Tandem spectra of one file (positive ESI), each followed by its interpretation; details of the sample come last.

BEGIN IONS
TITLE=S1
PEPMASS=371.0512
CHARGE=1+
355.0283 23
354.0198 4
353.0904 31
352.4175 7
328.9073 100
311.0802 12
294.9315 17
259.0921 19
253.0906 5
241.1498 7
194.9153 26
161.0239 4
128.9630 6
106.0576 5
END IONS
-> Reads as metal adduct ion. This scan alone may not settle the call. (p = 0.76). tR 22.9 min.

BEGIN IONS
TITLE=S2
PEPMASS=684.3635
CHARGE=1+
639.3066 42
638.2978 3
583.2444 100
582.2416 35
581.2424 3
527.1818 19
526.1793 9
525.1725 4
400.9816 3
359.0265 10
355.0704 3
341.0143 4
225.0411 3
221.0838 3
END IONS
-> Reads as siloxane background ion. This scan alone may not settle the call. (p = 0.93). tR 22.3 min.

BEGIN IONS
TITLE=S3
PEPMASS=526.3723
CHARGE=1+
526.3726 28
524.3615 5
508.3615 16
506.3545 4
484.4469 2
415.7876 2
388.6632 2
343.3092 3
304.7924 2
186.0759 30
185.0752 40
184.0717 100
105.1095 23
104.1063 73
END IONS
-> Best ion formula, uncertain: C26H55NO7P+. The selected precursor is its M+2 isotope peak. (p = 0.72). tR 23.4 min.

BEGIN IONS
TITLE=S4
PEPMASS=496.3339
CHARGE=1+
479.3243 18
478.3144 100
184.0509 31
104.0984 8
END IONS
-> Composition C24H51NO7P+; not identified further. This scan alone may not settle the call. Some main peaks are unassigned, so the spectrum may be mixed. tR 22.6 min.

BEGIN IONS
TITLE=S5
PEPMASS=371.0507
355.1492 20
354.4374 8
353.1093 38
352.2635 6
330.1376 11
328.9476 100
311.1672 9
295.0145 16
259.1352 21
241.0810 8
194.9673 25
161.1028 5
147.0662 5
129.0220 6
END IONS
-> Reads as metal adduct ion. This scan alone may not settle the call. (p = 0.76). tR 23.9 min.

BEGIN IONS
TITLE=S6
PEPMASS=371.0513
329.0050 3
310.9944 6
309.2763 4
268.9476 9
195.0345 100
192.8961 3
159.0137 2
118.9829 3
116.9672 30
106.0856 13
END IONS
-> Reads as metal adduct ion. (p = 0.78). tR 21.9 min.

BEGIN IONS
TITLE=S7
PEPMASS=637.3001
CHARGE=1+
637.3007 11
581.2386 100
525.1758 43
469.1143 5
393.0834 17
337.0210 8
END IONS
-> Mass differences fit C4H8 to 581.2386. Candidate ion formulas, none certain: C28H46N4NaO11+ (score 0.13, explains 100%). tR 22.2 min.

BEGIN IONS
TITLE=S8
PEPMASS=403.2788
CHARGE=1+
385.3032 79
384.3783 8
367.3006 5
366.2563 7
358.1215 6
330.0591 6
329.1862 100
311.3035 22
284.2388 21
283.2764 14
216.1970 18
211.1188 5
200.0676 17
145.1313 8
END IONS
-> Composition C23H40NaO4+; not identified further. Another ion of the same compound would help confirm this. tR 22.8 min.

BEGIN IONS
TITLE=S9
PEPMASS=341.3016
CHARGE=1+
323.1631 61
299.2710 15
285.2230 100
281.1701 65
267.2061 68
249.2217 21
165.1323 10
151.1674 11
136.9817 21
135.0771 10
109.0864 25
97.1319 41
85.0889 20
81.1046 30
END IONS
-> Composition C21H41O3+; not identified further. This scan alone may not settle the call. Some main peaks are unassigned, so the spectrum may be mixed. tR 23.9 min.

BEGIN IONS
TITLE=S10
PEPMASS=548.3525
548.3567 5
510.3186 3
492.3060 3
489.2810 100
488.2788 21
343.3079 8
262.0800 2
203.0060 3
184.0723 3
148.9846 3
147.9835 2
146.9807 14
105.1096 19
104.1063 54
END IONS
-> Mass differences fit C3H9N to 489.2810. Fragments with one fitting formula: 104.1063 C5H14NO+. tR 23.7 min.

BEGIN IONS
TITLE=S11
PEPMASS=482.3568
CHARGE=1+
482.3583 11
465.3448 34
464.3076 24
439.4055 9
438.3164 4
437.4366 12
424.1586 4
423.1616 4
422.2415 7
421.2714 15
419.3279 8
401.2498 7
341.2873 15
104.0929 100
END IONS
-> Composition C24H53NO6P+; not identified further. This scan alone may not settle the call. tR 22.0 min.

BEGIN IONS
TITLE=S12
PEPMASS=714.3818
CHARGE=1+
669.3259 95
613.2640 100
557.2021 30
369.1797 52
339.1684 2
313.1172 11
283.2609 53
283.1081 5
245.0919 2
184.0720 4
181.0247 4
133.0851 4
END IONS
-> Mass differences fit C2H7N to 669.3259. Candidate ion formulas, none certain: C30H61NNaO16+ (score 0.19, explains 100%). tR 23.1 min.

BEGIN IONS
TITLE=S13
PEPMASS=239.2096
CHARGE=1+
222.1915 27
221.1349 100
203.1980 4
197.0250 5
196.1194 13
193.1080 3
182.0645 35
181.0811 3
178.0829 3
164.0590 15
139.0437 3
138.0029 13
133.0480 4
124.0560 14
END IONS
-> Composition C14H27N2O+; not identified further. This scan alone may not settle the call. Some main peaks are unassigned, so the spectrum may be mixed. tR 23.0 min.

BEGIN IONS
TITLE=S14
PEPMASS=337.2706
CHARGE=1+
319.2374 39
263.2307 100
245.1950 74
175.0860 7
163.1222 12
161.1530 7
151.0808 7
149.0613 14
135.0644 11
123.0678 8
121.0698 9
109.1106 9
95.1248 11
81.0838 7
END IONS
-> Best ion formula, uncertain: C21H37O3+. Some main peaks are unassigned, so the spectrum may be mixed. tR 22.1 min.

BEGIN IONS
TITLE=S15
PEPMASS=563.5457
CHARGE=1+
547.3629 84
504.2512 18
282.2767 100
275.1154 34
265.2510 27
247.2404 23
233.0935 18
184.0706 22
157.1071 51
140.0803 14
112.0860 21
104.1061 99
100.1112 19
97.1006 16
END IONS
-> Best ion formula, uncertain: C36H71N2O2+. tR 24.1 min.

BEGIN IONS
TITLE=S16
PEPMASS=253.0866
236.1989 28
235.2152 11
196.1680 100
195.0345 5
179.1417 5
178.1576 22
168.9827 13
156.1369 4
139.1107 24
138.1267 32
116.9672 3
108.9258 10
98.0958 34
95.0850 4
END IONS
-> Fragments with one fitting formula: 139.1107 C9H15O+, 98.0958 C6H12N+. tR 23.1 min.

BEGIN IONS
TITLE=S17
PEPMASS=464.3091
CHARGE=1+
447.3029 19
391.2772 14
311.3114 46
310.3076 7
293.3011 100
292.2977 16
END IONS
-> Composition C23H47NO6P+; not identified further. Some main peaks are unassigned, so the spectrum may be mixed. tR 21.9 min.

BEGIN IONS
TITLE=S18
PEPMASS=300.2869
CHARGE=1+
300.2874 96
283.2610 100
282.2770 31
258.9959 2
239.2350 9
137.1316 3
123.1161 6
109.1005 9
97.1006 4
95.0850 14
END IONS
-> Likely Palmitoylethanolamide, CCCCCCCCCCCCCCCC(=O)NCCO or a close isomer (C18H37NO2, [M+H]+). Likely class: Organonitrogen compounds. (p = 0.75). tR 22.1 min.
Candidates for C18H37NO2 [M+H]+, with the chance of each: Palmitoylethanolamide, CCCCCCCCCCCCCCCC(=O)NCCO: 0.75 | 2-aminoethyl hexadecanoate, CCCCCCCCCCCCCCCC(=O)OCCN: 0.04 | something else: 0.21
Peak assignments: 300.2874: C18H38NO2+ (precursor) | 283.2610: C18H35O2+ loss of NH3 | 282.2770: C18H36NO+ loss of H2O | 239.2350: C16H31O+ loss of C2H7NO | 123.1161: C9H15+ loss of C9H23NO2 | 109.1005: C8H13+ loss of C10H25NO2 | 97.1006: C7H13+ | 95.0850: C7H11+

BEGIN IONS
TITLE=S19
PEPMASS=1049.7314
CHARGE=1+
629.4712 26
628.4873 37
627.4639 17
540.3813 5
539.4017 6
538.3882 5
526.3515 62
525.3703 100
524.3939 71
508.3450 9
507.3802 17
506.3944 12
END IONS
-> Best ion formula, uncertain: C52H109N2O14P2+. The selected precursor is its M+2 isotope peak. tR 23.3 min.

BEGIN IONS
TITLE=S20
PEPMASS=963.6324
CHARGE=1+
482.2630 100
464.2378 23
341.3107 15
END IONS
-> Composition C46H97N2O14P2+; not identified further. This scan alone may not settle the call. (p = 0.97). tR 23.8 min.
Peak assignments: 482.2630: C25H41NO6P+ | 464.2378: C21H39NO8P+

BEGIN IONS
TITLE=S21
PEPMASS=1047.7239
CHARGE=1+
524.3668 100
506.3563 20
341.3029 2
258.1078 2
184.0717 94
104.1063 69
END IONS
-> Composition C52H109N2O14P2+; not identified further. (p = 0.99). tR 23.5 min.
Peak assignments: 506.3563: C26H53NO6P+ | 184.0717: C5H15NO4P+ | 104.1063: C5H14NO+

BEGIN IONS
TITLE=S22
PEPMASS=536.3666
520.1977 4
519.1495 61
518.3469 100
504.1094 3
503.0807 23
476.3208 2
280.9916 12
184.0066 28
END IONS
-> Composition C27H55NO7P+; not identified further. This scan alone may not settle the call. Some main peaks are unassigned, so the spectrum may be mixed. tR 21.9 min.

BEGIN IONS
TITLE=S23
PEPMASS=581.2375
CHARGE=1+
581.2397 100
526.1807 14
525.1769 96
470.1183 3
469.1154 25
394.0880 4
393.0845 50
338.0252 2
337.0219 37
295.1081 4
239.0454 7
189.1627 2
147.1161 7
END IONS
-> Mass differences fit C4H8 to 525.1769. Fragments with one fitting formula: 147.1161 C11H15+. tR 22.3 min.

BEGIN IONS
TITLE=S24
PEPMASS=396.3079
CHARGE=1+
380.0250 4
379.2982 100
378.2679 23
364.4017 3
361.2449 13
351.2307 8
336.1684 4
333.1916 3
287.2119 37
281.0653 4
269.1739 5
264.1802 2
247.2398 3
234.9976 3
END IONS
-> Best ion formula, uncertain: C23H42NO4+. Some main peaks are unassigned, so the spectrum may be mixed. tR 21.8 min.

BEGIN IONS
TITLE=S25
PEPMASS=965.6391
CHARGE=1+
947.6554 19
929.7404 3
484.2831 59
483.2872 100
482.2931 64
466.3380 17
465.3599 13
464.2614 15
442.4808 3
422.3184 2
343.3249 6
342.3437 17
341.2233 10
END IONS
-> Best ion formula, uncertain: C46H97N2O14P2+. The selected precursor is its M+2 isotope peak. (p = 0.62). tR 23.9 min.

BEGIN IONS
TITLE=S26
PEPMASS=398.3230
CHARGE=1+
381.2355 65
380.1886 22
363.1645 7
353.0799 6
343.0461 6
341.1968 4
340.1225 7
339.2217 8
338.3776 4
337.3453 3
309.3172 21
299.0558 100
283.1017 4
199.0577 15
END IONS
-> Best ion formula, uncertain: C23H44NO4+. Another ion of the same compound would help confirm this. Some main peaks are unassigned, so the spectrum may be mixed. tR 22.7 min.

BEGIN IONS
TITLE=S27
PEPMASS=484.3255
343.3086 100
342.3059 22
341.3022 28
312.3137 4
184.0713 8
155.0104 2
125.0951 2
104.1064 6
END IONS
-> Mass differences fit C2H8NO4P to 343.3086. Fragments with one fitting formula: 104.1064 C5H14NO+. tR 23.7 min.

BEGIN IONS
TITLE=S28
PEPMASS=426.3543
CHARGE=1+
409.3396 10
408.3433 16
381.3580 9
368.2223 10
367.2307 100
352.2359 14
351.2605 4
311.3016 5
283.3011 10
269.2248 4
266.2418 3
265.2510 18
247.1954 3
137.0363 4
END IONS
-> Best ion formula, uncertain: C25H48NO4+. Some main peaks are unassigned, so the spectrum may be mixed. tR 22.8 min.

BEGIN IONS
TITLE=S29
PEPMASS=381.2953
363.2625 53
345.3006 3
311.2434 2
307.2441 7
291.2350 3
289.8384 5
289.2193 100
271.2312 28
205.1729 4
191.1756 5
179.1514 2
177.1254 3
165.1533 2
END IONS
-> Composition C23H41O4+; not identified further. This scan alone may not settle the call. Some main peaks are unassigned, so the spectrum may be mixed. tR 22.7 min.

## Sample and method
Organism: Mus musculus
Sample metadata: material: lung; strain: C57BL/6J; method: LC-MS/MS lipidomics, HSS T3 column, Velos Orbitrap, positive mode
Data set: Lipidomics reveals dramatic lipid compositional changes in the maturing postnatal lung
Tags: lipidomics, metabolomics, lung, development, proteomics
